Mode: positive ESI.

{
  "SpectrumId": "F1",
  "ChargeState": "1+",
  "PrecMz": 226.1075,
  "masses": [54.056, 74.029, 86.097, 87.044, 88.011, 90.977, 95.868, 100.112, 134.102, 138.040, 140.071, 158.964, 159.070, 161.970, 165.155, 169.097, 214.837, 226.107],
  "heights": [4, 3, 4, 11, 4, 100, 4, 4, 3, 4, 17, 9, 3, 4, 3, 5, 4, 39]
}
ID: Fragments with one fitting formula: 140.071 C7H10NO2+, 87.044 C4H7O2+. RT = 17 s

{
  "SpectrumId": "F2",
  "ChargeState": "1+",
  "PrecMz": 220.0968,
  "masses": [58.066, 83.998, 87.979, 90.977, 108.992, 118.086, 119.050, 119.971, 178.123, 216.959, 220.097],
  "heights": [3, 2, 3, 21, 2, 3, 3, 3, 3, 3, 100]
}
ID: Composition C12H14NO3+; not identified further. Another ion of the same compound would help confirm this. RT = 24 s

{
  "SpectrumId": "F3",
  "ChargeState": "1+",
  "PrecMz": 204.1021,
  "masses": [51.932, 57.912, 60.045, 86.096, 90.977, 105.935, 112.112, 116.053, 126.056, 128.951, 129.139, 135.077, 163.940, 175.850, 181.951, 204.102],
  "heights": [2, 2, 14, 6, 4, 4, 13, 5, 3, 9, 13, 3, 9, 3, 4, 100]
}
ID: Tentative composition C12H14NO2+. May be an in-source fragment. RT = 28 s

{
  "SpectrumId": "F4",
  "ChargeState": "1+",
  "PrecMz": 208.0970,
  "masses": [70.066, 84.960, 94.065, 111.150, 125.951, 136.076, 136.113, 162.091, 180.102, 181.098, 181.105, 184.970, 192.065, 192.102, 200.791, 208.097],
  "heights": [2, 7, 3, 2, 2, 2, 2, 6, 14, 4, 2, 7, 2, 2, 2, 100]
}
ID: Likely formula C11H13NO3 ([M+H]+, ion C11H14NO3+). Estimated probability 0.72. RT = 32 s.
Peak formulas, by exact mass: 70.066 C4H8N+; 94.065 C6H8N+; 136.076 C8H10NO+ (C3H4O2 lost); 136.113 C9H14N+ (C2O3 lost); 162.091 C10H12NO+ (CH2O2 lost); 180.102 C10H14NO2+ (CO lost); 192.065 C10H10NO3+ (CH4 lost); 208.097 precursor

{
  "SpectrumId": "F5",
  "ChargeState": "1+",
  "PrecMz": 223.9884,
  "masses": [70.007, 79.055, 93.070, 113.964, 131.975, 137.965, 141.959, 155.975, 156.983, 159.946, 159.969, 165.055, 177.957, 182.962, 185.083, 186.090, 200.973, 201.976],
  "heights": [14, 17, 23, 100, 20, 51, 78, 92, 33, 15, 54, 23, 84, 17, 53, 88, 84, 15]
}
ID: Reads as inorganic or metal-containing ion. Estimated probability 0.80. RT = 51 s

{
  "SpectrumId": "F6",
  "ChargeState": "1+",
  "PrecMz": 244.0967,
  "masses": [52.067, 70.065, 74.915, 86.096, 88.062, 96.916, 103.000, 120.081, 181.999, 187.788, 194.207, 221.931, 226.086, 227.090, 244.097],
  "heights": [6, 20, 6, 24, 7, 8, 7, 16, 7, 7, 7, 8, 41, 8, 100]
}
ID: Likely formula C14H13NO3 ([M+H]+, ion C14H14NO3+). RT = 53 s

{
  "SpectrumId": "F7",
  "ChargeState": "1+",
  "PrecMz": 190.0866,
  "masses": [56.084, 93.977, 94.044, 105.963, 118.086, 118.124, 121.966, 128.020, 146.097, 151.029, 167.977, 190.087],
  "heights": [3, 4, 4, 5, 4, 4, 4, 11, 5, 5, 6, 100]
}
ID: Tentative composition C11H12NO2+. A better scan would help confirm this. RT = 74 s

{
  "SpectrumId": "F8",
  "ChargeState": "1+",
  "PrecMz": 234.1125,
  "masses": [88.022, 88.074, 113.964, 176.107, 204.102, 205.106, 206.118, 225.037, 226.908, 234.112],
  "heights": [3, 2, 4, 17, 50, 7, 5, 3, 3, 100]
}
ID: Likely formula C13H15NO3 ([M+H]+, ion C13H16NO3+). Estimated probability 0.75. RT = 85 s.
Peak formulas, by exact mass: 176.107 C11H14NO+ (C2H2O2 lost); 204.102 C12H14NO2+ (CH2O lost); 206.118 C12H16NO2+ (CO lost); 234.112 precursor

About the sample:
Instrument: Q Exactive
Preparation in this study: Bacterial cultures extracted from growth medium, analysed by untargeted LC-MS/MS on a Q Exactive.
Sample metadata: run type: pooled QC
Title: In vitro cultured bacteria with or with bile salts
